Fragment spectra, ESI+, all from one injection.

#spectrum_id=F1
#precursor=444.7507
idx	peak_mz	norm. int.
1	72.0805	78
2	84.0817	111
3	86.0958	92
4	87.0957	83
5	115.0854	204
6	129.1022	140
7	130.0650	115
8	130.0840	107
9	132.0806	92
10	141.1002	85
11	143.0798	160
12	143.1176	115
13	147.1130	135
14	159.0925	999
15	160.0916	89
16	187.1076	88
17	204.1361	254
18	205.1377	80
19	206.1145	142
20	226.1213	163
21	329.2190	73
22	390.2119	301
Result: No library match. No confident formula. Fragments with one fitting formula: 147.1130 C6H15N2O2+, 132.0806 C9H10N+, 130.0650 C9H8N+, 129.1022 C6H13N2O+, 86.0958 C5H12N+, 72.0805 C4H10N+. Retention time: 192 s.

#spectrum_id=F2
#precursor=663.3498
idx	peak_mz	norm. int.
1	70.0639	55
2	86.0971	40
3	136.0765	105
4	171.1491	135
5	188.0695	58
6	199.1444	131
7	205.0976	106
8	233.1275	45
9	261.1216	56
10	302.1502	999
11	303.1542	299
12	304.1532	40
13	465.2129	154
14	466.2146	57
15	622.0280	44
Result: [M+H]+ of C35H46N6O7; probably Tynorphin, CC(C)C(N)C(=O)NC(C(=O)NC(Cc1ccc(O)cc1)C(=O)N1CCCC1C(=O)NC(Cc1c[nH]c2ccccc12)C(=O)O)C(C)C or a near isomer. Class: Polypeptides. Confidence 0.75. Retention time: 224 s.
Fragment ions: 86.0971 C5H12N+; 136.0765 C8H10NO+; 171.1491 C9H19N2O+; 199.1444 C10H19N2O2+; 205.0976 C11H13N2O2+; 233.1275 C13H17N2O2+; 302.1502 C16H20N3O3+; 465.2129 C25H29N4O5+ loss of C10H18N2O2
Ranked candidates for C35H46N6O7 [M+H]+: Tynorphin, CC(C)C(N)C(=O)NC(C(=O)NC(Cc1ccc(O)cc1)C(=O)N1CCCC1C(=O)NC(Cc1c[nH]c2ccccc12)C(=O)O)C(C)C, p=0.75; none of these, p=0.25

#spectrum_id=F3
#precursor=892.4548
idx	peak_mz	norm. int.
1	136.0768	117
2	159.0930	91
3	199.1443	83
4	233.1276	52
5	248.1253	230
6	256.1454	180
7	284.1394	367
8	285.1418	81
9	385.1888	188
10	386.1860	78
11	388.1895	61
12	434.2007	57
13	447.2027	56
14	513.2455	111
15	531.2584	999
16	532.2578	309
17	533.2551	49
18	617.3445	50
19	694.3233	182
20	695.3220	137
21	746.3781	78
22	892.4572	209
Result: [M+H]+ of C44H61N9O11; probably CC(C)C(N)C(=O)NC(C(=O)NC(Cc1ccc(O)cc1)C(=O)N1CCCC1C(=O)NC(Cc1c[nH]c2ccccc12)C(=O)NC(C(=O)NC(CCC(N)=O)C(=O)O)C(C)O)C(C)C or a near isomer. Confidence 0.76. Retention time: 213 s.
Fragment ions: 199.1443 C10H19N2O2+; 233.1276 C13H17N2O2+; 256.1454 C15H18N3O+; 284.1394 C16H18N3O2+; 386.1860 C24H24N3O2+; 694.3233 C38H48NO11+ loss of C6H14N8; 892.4572 precursor
Ranked candidates for C44H61N9O11 [M+H]+: CC(C)C(N)C(=O)NC(C(=O)NC(Cc1ccc(O)cc1)C(=O)N1CCCC1C(=O)NC(Cc1c[nH]c2ccccc12)C(=O)NC(C(=O)NC(CCC(N)=O)C(=O)O)C(C)O)C(C)C, p=0.76; none of these, p=0.24

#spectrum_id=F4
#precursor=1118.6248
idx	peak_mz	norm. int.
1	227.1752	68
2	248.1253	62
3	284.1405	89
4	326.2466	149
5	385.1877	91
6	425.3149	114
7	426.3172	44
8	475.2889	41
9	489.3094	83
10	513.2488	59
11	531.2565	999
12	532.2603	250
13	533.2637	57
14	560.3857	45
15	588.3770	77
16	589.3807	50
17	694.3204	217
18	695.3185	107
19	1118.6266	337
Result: Best ion formula, uncertain: C56H84N11O13+. Some main peaks are unassigned, so the spectrum may be mixed. Retention time: 249 s.

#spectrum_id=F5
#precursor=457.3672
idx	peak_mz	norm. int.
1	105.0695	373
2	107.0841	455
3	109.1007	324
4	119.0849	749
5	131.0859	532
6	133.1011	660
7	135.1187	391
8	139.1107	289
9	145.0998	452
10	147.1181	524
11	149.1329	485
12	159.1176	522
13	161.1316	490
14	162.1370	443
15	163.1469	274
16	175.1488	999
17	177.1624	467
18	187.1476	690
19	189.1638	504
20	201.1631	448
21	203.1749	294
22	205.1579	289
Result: Ion C30H49O3+, likely [M+H]+ of C30H48O3; structure open. Class: Prenol lipids. Confidence 0.72. Retention time: 350 s.
Fragment ions: 105.0695 C8H9+; 109.1007 C8H13+; 119.0849 C9H11+; 131.0859 C10H11+; 133.1011 C10H13+; 139.1107 C9H15O+; 149.1329 C11H17+; 159.1176 C12H15+; 161.1316 C12H17+; 175.1488 C13H19+; 187.1476 C14H19+; 189.1638 C14H21+; 201.1631 C15H21+; 205.1579 C14H21O+

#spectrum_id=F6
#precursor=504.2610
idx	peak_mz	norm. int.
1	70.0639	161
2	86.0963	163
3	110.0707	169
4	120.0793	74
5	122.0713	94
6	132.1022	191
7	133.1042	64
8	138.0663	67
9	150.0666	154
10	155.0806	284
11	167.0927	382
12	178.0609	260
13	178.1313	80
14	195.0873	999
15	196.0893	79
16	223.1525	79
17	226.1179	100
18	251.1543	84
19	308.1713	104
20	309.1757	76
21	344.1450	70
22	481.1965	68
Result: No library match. No confident formula. Fragments with one fitting formula: 167.0927 C7H11N4O+, 132.1022 C6H14NO2+, 122.0713 C6H8N3+, 110.0707 C5H8N3+, 86.0963 C5H12N+. Possible markers: 110.0707 (histidine immonium), 86.0963 (leucine or isoleucine immonium). Retention time: 208 s.

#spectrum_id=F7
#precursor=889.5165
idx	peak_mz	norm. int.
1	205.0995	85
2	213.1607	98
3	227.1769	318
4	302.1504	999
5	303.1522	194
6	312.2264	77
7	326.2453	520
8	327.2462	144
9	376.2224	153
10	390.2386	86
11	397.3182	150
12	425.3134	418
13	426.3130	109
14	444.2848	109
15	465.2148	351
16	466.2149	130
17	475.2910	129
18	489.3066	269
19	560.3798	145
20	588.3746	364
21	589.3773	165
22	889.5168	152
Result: Tentatively CC(C)CC(N)C(=O)NC(CC(C)C)C(=O)NC(C(=O)NC(C(=O)NC(Cc1ccc(O)cc1)C(=O)N1CCCC1C(=O)NC(Cc1c[nH]c2ccccc12)C(=O)O)C(C)C)C(C)C or a related isomer (C47H68N8O9, [M+H]+). Class: Polypeptides. Confidence 0.67. Retention time: 264 s.
Fragment ions: 213.1607 C11H21N2O2+; 302.1504 C16H20N3O3+; 376.2224 C20H30N3O4+; 397.3182 C21H41N4O3+; 588.3746 C31H50N5O6+; 889.5168 precursor
Ranked candidates for C47H68N8O9 [M+H]+: CC(C)CC(N)C(=O)NC(CC(C)C)C(=O)NC(C(=O)NC(C(=O)NC(Cc1ccc(O)cc1)C(=O)N1CCCC1C(=O)NC(Cc1c[nH]c2ccccc12)C(=O)O)C(C)C)C(C)C, p=0.67; none of these, p=0.33

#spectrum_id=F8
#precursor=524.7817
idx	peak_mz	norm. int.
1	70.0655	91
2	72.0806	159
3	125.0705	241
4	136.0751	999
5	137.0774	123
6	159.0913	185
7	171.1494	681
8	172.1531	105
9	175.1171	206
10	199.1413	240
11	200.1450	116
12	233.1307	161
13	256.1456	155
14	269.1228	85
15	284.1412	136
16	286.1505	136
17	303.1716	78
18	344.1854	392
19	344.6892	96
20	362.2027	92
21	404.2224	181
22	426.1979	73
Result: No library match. No confident formula. Fragments with one fitting formula: 171.1494 C9H19N2O+, 159.0913 C10H11N2+, 72.0806 C4H10N+, 70.0655 C4H8N+. Possible markers: 159.0913 (tryptophan immonium). Retention time: 198 s.

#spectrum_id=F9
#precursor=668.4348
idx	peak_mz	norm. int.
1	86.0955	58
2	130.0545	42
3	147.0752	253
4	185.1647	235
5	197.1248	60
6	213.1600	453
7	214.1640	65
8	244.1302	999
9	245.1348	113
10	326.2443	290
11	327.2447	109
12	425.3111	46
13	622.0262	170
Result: Ion C32H58N7O8+, likely [M+H]+ of C32H57N7O8; structure open. Confidence 0.90. Retention time: 202 s.
Fragment ions: 86.0955 C5H12N+; 185.1647 C10H21N2O+; 197.1248 C5H17N4O4+; 213.1600 C11H21N2O2+; 326.2443 C17H32N3O3+

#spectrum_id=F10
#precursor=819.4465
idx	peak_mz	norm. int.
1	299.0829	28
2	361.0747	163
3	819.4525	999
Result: Tentatively Soyasaponin III, CC1(C)CC(O)C2(C)CCC3(C)C(=CCC4C5(C)CCC(OC6OC(C(=O)O)C(O)C(O)C6OC6OC(CO)C(O)C(O)C6O)C(C)(CO)C5CCC43C)C2C1 or a related isomer (C42H68O14, [M+Na]+). A better scan would help confirm this. Confidence 0.51. Retention time: 324 s.
Fragment ions: 361.0747 C12H18NaO11+; 819.4525 precursor
Ranked candidates for C42H68O14 [M+Na]+: Soyasaponin III, CC1(C)CC(O)C2(C)CCC3(C)C(=CCC4C5(C)CCC(OC6OC(C(=O)O)C(O)C(O)C6OC6OC(CO)C(O)C(O)C6O)C(C)(CO)C5CCC43C)C2C1, p=0.34; CC1(C)CCC2(CO)C(O)CC3(C)C(=CCC4C5(C)CCC(OC6OC(C(=O)O)C(O)C(O)C6OC6OC(CO)C(O)C(O)C6O)C(C)(C)C5CCC43C)C2C1, p=0.08; CC1(C)CC2C3=CCC4C5(C)CCC(OC6OC(C(=O)O)C(O)C(O)C6OC6OC(CO)C(O)C(O)C6O)C(C)(CO)C5CCC4(C)C3(C)CCC2(C)CC1O, p=0.06; CC1(C)CCC2(C(=O)O)CCC3(C)C(CCC4C5(C)CCCC(C)(OC6OC(C(=O)O)C(O)C(O)C6OC6OC(CO)C(O)C(O)C6O)C5CCC43C)C2(C)C1, p=0.03; none of these, p=0.49

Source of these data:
Organism: Mus musculus
Acquired on: maXis
Genotype: TH-Cre
Treatment: control (no stimulation)
Extract: 50% methanol
Latitude and longitude as deposited: 34.15 N, 118.14 W
Time: post-injection day 1
Method: C18 UHPLC maXis positive
Material: fecal pellet
Title: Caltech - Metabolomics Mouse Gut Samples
Tags: mouse, fecal, cecum
